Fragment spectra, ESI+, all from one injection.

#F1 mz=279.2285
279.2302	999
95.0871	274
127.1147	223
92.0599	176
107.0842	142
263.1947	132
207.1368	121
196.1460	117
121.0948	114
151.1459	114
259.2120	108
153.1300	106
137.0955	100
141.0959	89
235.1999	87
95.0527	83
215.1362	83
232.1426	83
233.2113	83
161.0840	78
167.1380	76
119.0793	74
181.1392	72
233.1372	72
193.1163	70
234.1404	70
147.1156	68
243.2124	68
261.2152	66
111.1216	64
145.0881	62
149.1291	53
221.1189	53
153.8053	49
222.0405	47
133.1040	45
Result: Best ion formula, uncertain: C18H31O2+. This scan alone may not settle the call. Retention time: 5.3 min.

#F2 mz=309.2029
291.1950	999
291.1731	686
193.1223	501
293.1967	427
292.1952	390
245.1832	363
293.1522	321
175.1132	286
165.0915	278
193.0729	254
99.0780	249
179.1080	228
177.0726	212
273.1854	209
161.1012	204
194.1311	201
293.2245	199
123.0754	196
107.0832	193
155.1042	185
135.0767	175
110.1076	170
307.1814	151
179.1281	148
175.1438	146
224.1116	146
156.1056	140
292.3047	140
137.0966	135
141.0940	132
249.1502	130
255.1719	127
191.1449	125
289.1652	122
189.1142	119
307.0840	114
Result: Neutral losses: H2O to 291.1950, 3 H2O to 255.1719. Retention time: 5.3 min.

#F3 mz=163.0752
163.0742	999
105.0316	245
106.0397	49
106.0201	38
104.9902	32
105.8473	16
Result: Best ion formula, uncertain: C10H11O2+. Possibly formed in the source. Retention time: 5.3 min.

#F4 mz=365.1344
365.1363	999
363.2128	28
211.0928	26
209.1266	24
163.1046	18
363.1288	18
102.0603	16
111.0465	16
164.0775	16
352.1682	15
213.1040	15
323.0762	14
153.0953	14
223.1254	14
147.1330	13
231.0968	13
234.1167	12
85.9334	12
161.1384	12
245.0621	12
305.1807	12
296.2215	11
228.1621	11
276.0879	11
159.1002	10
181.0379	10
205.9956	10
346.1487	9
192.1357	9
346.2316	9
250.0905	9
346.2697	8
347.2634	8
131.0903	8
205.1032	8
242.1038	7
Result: Ion formula C20H22NaO5+; adduct and structure open. Another ion of the same compound would help confirm this. Retention time: 5.4 min.

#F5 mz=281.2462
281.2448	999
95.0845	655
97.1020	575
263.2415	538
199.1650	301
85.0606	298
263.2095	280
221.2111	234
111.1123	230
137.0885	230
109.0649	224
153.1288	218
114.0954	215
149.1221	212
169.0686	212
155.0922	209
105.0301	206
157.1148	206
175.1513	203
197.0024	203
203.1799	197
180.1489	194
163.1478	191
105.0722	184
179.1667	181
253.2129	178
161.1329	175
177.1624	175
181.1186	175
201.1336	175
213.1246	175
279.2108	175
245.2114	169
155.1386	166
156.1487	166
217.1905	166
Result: Best ion formula, uncertain: C18H33O2+. Much of the strong signal is not assigned to this ion. Retention time: 5.5 min.

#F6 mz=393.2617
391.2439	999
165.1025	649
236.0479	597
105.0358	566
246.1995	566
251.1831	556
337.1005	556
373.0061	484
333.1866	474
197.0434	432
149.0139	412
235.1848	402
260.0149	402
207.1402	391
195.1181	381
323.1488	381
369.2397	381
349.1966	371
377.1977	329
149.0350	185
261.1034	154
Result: Best ion formula, uncertain: C23H37O5+. Another ion of the same compound would help confirm this. Much of the strong signal is not assigned to this ion. Retention time: 5.5 min.

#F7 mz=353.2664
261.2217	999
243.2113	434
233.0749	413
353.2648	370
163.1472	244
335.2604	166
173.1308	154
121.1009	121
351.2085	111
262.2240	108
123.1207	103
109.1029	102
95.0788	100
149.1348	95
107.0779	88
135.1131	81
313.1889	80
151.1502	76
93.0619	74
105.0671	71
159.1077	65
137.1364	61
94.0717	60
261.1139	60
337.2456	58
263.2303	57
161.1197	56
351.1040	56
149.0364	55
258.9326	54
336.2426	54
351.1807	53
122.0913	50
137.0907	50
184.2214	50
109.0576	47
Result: A weak lead: MG 18:3, C21H36O4, [M+H]+. (p = 0.55). Retention time: 5.6 min.
Peak assignments: m/z 353.2648 C21H37O4+ precursor | m/z 335.2604 C21H35O3+ (H2O lost) | m/z 261.2217 C18H29O+ (C3H8O3 lost) | m/z 243.2113 C18H27+ (C3H10O4 lost) | m/z 173.1308 C13H17+ (C8H20O4 lost) | m/z 163.1472 C12H19+ (C9H18O4 lost) | m/z 121.1009 C9H13+ | m/z 109.1029 C8H13+

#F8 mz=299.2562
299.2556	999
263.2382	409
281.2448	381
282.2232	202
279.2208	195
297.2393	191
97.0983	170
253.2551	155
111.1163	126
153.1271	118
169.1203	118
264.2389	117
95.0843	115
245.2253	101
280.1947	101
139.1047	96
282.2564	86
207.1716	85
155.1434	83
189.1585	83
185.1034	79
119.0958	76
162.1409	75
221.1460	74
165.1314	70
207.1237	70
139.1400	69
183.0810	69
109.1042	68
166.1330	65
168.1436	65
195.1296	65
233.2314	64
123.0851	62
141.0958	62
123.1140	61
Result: Best ion formula, uncertain: C18H35O3+. Retention time: 5.6 min.

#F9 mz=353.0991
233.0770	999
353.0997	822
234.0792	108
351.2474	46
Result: Ion C18H18NaO6+, likely [M+Na]+ of C18H18O6; structure open. This scan alone may not settle the call. (p = 0.84). Retention time: 5.6 min.
Peak assignments: m/z 353.0997 C18H18NaO6+ precursor | m/z 233.0770 C11H14NaO4+ (C7H4O2 lost)
Chance of each structure for C18H18O6 [M+Na]+: 0.18 O=C(OCCOCCOC(=O)c1ccccc1O)c1ccccc1 (in silico) | 0.82 something else

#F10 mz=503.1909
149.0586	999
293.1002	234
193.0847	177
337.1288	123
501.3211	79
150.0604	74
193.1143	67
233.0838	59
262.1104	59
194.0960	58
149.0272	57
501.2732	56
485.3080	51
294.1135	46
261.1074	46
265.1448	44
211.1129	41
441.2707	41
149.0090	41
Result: Ion C26H31O10+, likely [M+H]+ of C26H30O10; structure open. This scan alone may not settle the call. (p = 0.91). Retention time: 5.6 min.
Peak assignments: m/z 337.1288 C17H21O7+ (C9H10O3 lost) | m/z 293.1002 C15H17O6+ | m/z 265.1448 C15H21O4+ | m/z 211.1129 C15H15O+ | m/z 193.0847 C11H13O3+ | m/z 149.0586 C9H9O2+ | m/z 149.0090 C4H5O6+
Chance of each structure for C26H30O10 [M+H]+: 0.20 O=C(CCC(=O)OCCOCCOC(=O)c1ccccc1)OCCOCCOC(=O)c1ccccc1 (in silico) | 0.80 something else

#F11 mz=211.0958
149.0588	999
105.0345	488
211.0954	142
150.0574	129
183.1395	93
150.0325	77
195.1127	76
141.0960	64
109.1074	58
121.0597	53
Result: [M+H]+ of C11H14O4, probably 2-(2-Hydroxyethoxy)ethyl benzoate, O=C(OCCOCCO)c1ccccc1. This scan alone may not settle the call. (p = 0.71). Retention time: 5.6 min.
Peak assignments: m/z 211.0954 C11H15O4+ precursor | m/z 149.0588 C9H9O2+ (C2H6O2 lost) | m/z 105.0345 C7H5O+ benzoyl
Chance of each structure for C11H14O4 [M+H]+: 0.71 2-(2-Hydroxyethoxy)ethyl benzoate, O=C(OCCOCCO)c1ccccc1 | 0.29 something else

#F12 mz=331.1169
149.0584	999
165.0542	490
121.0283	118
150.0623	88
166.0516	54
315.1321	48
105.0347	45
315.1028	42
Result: Ion C18H19O6+, likely [M+H]+ of C18H18O6; structure open. Class: Benzene and substituted derivatives. This scan alone may not settle the call. (p = 0.92). Retention time: 5.6 min.
Peak assignments: m/z 165.0542 C9H9O3+ (C9H10O3 lost) | m/z 149.0584 C9H9O2+ (C9H10O4 lost) | m/z 121.0283 C7H5O2+ | m/z 105.0347 C7H5O+
Chance of each structure for C18H18O6 [M+H]+: 0.07 O=C(OCCOCCOC(=O)c1ccc(O)cc1)c1ccccc1 (in silico) | 0.04 O=C(OCCOCCOC(=O)c1ccccc1O)c1ccccc1 (in silico) | 0.89 something else

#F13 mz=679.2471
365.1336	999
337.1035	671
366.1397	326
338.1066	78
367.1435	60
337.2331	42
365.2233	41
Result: Ion C38H40NaO10+, likely [2M+Na]+ of C19H20O5; structure open. Another ion of the same compound would help confirm this. (p = 0.81). Retention time: 5.6 min.

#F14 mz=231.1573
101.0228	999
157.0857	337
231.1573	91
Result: [M+H]+ of C12H22O4, probably Dibutyl succinate, CCCCOC(=O)CCC(=O)OCCCC. (p = 0.82). Retention time: 5.7 min.
Peak assignments: m/z 231.1573 C12H23O4+ precursor | m/z 157.0857 C8H13O3+ (C4H10O lost) | m/z 101.0228 C4H5O3+ (C8H18O lost)
Chance of each structure for C12H22O4 [M+H]+: 0.82 Dibutyl succinate, CCCCOC(=O)CCC(=O)OCCCC | 0.18 something else

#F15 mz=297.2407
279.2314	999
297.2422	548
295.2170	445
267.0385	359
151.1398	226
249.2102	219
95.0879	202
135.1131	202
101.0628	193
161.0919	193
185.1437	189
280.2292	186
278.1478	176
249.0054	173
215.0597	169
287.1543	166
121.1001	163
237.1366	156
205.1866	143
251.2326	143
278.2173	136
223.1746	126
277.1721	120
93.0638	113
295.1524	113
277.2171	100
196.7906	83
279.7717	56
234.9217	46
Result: Ion C18H33O3+, likely [M+H]+ of C18H32O3; structure open. Much of the strong signal is not assigned to this ion. Retention time: 5.7 min.

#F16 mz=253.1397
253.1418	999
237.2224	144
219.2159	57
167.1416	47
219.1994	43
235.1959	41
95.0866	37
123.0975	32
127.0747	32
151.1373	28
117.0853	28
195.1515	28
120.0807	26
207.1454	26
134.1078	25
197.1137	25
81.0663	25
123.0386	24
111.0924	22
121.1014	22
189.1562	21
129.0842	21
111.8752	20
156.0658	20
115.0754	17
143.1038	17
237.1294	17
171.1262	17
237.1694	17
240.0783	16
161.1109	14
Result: Neutral losses: C3H2O3 to 167.1416. Fragments with one fitting formula: 111.0924 C6H11N2+, 95.0866 C7H11+. Retention time: 5.7 min.

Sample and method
Sample origin: Homo sapiens
Instrument: maXis
Material: skin swab
Extract: 80% methanol
Method: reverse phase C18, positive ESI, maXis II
Clinical group: deceased
Treatment: decomposition of donor body outdoors
Title: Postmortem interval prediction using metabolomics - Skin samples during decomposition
